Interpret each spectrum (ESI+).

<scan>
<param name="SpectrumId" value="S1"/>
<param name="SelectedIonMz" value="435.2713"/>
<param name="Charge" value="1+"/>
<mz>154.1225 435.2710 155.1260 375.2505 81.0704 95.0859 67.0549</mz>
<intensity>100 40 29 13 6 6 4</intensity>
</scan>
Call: The ion is C23H40NaO6+. A better scan would help confirm this. Some main peaks are unassigned, so the spectrum may be mixed. RT 404 s.

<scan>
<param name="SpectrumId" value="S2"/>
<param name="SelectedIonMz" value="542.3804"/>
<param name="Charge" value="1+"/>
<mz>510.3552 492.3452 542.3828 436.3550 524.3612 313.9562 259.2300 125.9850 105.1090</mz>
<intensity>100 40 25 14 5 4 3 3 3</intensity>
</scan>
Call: Mass differences fit CH4O to 510.3552. Formula candidates: C26H57NO8P+ 0.25. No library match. RT 406 s.

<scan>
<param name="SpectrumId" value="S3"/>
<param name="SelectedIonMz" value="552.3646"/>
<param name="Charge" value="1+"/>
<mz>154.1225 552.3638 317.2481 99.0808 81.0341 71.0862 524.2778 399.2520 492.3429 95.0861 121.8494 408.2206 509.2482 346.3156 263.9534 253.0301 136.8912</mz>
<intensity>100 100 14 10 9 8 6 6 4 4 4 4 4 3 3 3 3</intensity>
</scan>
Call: By mass alone: 154.1225 C9H16NO+, 99.0808 C6H11O+, 81.0341 C5H5O+. No formula scored well. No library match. RT 380 s.

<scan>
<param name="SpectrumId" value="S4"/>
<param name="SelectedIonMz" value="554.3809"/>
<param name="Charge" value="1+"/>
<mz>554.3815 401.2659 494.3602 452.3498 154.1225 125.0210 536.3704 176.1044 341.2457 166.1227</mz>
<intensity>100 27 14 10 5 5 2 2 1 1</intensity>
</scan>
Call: Best ion formula, uncertain: C32H53NNaO5+. RT 396 s.
Annotated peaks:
  125.0210 = C4H6NaO3+
  154.1225 = C9H16NO+
  176.1044 = C9H15NNaO+
  341.2457 = C21H34NaO2+
  401.2659 = C23H38NaO4+
  452.3498 = C28H47NNaO2+
  494.3602 = C30H49NNaO3+ (C2H4O2 lost)
  536.3704 = C32H51NNaO4+ (H2O lost)
  554.3815 = precursor

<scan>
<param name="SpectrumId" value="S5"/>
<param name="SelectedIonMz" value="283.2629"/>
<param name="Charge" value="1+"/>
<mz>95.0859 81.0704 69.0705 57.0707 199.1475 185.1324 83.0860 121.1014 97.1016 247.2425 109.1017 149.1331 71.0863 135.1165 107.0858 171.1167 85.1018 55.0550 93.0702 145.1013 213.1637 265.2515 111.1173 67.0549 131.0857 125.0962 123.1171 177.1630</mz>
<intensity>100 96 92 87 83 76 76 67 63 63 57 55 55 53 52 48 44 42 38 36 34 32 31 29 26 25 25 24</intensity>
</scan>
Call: C18H35O2+; most likely C18H34O2 as [M+H]+. No structure assigned. RT 387 s.
Annotated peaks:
  55.0550 = C4H7+
  57.0707 = C4H9+
  67.0549 = C5H7+
  69.0705 = C5H9+
  71.0863 = C5H11+
  81.0704 = C6H9+
  83.0860 = C6H11+
  85.1018 = C6H13+
  93.0702 = C7H9+
  95.0859 = C7H11+
  97.1016 = C7H13+
  107.0858 = C8H11+
  109.1017 = C8H13+
  111.1173 = C8H15+
  121.1014 = C9H13+
  123.1171 = C9H15+
  125.0962 = C8H13O+
  135.1165 = C10H15+
  149.1331 = C11H17+
  247.2425 = C18H31+ (2 H2O lost)

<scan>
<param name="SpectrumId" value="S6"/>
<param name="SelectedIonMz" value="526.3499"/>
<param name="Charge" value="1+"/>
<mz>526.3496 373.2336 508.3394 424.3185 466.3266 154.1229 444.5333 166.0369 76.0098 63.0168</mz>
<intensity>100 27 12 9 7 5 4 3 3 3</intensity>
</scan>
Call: The ion is C30H49NNaO5+. This ion alone may not settle the call. RT 375 s.

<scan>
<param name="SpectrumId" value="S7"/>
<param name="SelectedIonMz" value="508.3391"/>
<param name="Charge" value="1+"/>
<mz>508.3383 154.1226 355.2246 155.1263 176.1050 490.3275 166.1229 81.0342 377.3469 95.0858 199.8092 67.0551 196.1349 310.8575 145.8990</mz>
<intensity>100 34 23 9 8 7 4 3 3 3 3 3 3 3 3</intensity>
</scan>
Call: By mass alone: 166.1229 C10H16NO+, 154.1226 C9H16NO+, 95.0858 C7H11+, 81.0342 C5H5O+. No formula scored well. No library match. RT 403 s.

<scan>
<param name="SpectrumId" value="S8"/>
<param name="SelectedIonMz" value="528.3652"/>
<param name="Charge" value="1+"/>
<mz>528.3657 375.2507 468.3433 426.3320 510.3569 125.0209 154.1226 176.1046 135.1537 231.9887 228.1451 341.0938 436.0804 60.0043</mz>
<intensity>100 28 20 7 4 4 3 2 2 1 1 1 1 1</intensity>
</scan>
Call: Best ion formula, uncertain: C30H51NNaO5+. This ion alone may not settle the call. RT 389 s.
Annotated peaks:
  125.0209 = C4H6NaO3+
  154.1226 = C9H16NO+
  176.1046 = C9H15NNaO+
  375.2507 = C21H36NaO4+
  510.3569 = C30H49NNaO4+ (H2O lost)
  528.3657 = precursor

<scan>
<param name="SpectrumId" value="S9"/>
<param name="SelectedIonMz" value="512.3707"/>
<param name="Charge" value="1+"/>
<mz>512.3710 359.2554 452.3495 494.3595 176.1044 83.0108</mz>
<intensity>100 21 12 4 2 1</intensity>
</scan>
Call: Mass differences fit C2H4O2 to 452.3495. Formula candidates: C30H51NNaO4+ 0.19. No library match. RT 374 s.

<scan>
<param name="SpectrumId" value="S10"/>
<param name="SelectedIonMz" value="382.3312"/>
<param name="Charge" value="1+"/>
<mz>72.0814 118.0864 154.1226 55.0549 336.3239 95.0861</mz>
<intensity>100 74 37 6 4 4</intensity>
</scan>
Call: Tentatively the lipid FA 18:1 amide of valine (C23H43NO3, [M+H]+). RT 397 s.
Annotated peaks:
  55.0549 = C4H7+
  72.0814 = C4H10N+
  118.0864 = C5H12NO2+
  154.1226 = C9H16NO+

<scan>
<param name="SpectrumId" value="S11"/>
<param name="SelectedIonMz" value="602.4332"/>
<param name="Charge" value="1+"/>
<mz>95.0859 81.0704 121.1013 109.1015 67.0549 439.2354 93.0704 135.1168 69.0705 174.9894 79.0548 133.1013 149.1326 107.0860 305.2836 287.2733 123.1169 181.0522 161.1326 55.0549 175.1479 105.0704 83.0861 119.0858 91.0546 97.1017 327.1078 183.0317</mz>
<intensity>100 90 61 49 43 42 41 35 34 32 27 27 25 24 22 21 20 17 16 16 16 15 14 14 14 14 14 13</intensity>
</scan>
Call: By mass alone: 161.1326 C12H17+, 149.1326 C11H17+, 135.1168 C10H15+, 133.1013 C10H13+, 123.1169 C9H15+, 121.1013 C9H13+, 119.0858 C9H11+, 109.1015 C8H13+, 107.0860 C8H11+, 105.0704 C8H9+, 97.1017 C7H13+, 95.0859 C7H11+, 93.0704 C7H9+, 91.0546 C7H7+, 83.0861 C6H11+, 81.0704 C6H9+, 79.0548 C6H7+, 69.0705 C5H9+, 67.0549 C5H7+, 55.0549 C4H7+. Formula candidates: C36H61NO4P+ 0.10. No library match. RT 385 s.

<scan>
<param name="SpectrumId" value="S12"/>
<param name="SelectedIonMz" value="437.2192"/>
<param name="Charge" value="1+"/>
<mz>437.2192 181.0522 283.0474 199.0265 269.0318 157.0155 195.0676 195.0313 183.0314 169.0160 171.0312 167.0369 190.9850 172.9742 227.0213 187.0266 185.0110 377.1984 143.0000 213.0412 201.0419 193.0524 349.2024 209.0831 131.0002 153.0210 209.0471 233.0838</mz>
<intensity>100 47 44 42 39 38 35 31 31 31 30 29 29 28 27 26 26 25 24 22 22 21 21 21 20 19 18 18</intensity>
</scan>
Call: Mass differences fit C2H4O2 to 377.1984. Formula candidates: C19H34N4NaO4S+ 0.08. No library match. RT 392 s.

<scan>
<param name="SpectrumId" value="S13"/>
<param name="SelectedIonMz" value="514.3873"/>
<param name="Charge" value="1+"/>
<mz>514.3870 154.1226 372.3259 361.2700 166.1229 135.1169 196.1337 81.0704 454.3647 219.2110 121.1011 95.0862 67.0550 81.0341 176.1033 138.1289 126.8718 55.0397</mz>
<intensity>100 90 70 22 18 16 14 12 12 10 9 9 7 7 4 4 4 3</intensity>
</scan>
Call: By mass alone: 166.1229 C10H16NO+, 154.1226 C9H16NO+, 135.1169 C10H15+, 121.1011 C9H13+, 95.0862 C7H11+, 81.0704 C6H9+, 81.0341 C5H5O+. Formula candidates: C32H52NO4+ 0.41. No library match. RT 394 s.

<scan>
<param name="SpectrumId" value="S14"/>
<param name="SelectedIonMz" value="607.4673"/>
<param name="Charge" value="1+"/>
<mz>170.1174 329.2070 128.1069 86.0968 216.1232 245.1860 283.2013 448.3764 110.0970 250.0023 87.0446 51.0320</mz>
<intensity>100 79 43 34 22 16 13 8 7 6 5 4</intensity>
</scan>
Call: Formula candidates: C35H63N2O6+ 0.83. Under C35H63N2O6+: fragments: 329.2070 C16H29N2O5+, 283.2013 C15H27N2O3+, 245.1860 C12H25N2O3+, 216.1232 C10H18NO4+, 170.1174 C9H16NO2+, 128.1069 C7H14NO+, 110.0970 C7H12N+, 87.0446 C4H7O2+, 86.0968 C5H12N+. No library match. RT 384 s.

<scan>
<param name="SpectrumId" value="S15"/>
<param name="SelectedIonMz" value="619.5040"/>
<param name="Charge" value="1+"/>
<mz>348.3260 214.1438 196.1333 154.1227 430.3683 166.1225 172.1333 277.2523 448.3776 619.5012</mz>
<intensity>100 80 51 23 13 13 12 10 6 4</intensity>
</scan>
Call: Formula candidates: C37H67N2O5+ 0.83. Under C37H67N2O5+: fragment formulas: 448.3776 C28H50NO3+, 430.3683 C28H48NO2+, 348.3260 C23H42NO+, 277.2523 C19H33O+, 214.1438 C11H20NO3+, 196.1333 C11H18NO2+, 172.1333 C9H18NO2+, 166.1225 C10H16NO+, 154.1227 C9H16NO+. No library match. RT 372 s.

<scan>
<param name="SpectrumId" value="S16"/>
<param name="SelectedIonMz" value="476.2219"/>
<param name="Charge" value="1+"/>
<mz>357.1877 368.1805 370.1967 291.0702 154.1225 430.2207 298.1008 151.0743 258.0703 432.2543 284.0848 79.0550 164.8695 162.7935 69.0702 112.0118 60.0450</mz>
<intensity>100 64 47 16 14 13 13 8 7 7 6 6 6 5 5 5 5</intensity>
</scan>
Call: By mass alone: 154.1225 C9H16NO+, 69.0702 C5H9+. No formula scored well. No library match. RT 393 s.

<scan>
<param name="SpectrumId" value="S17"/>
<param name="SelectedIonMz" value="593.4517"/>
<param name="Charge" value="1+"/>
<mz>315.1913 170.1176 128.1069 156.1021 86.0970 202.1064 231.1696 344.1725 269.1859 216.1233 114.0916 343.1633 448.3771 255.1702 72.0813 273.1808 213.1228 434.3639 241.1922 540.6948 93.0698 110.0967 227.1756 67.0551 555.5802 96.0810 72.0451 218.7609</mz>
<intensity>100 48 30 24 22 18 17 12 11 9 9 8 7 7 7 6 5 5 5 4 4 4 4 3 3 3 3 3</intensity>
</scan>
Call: Best ion formula, uncertain: C34H61N2O6+. RT 374 s.
Annotated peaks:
  72.0813 = C4H10N+
  86.0970 = C5H12N+
  114.0916 = C6H12NO+
  128.1069 = C7H14NO+
  156.1021 = C8H14NO2+
  170.1176 = C9H16NO2+
  213.1228 = C10H17N2O3+
  216.1233 = C10H18NO4+
  231.1696 = C11H23N2O3+
  241.1922 = C13H25N2O2+
  255.1702 = C13H23N2O3+
  269.1859 = C14H25N2O3+
  273.1808 = C13H25N2O4+
  315.1913 = C15H27N2O5+
  434.3639 = C27H48NO3+

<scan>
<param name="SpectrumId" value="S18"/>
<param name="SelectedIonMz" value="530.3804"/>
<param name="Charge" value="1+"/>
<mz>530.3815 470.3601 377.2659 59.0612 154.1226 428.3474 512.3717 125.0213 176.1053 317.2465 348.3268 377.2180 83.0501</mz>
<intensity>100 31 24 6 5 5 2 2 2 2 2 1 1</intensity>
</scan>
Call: Best ion formula, uncertain: C30H53NNaO5+. This ion alone may not settle the call. RT 408 s.
Annotated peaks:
  125.0213 = C4H6NaO3+
  154.1226 = C9H16NO+
  176.1053 = C9H15NNaO+
  317.2465 = C19H34NaO2+
  348.3268 = C23H42NO+
  377.2659 = C21H38NaO4+
  470.3601 = C28H49NNaO3+ (C2H4O2 lost)
  512.3717 = C30H51NNaO4+ (H2O lost)
  530.3815 = precursor

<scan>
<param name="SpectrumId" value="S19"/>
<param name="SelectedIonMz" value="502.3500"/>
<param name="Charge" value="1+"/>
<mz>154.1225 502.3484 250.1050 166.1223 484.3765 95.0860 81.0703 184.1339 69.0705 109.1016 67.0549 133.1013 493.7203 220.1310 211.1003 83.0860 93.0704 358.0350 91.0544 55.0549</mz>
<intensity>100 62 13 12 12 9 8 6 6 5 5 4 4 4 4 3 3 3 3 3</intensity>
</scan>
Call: By mass alone: 154.1225 C9H16NO+, 95.0860 C7H11+, 81.0703 C6H9+, 69.0705 C5H9+. No formula scored well. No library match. RT 387 s.

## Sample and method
Source: Homo sapiens
Instrument: Q Exactive
Method: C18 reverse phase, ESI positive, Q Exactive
Extract: methanol-water (1:1)
Clinical group: rheumatoid arthritis
Time: visit T3
Material: feces
Treatment: anti-inflammatory diet
Project: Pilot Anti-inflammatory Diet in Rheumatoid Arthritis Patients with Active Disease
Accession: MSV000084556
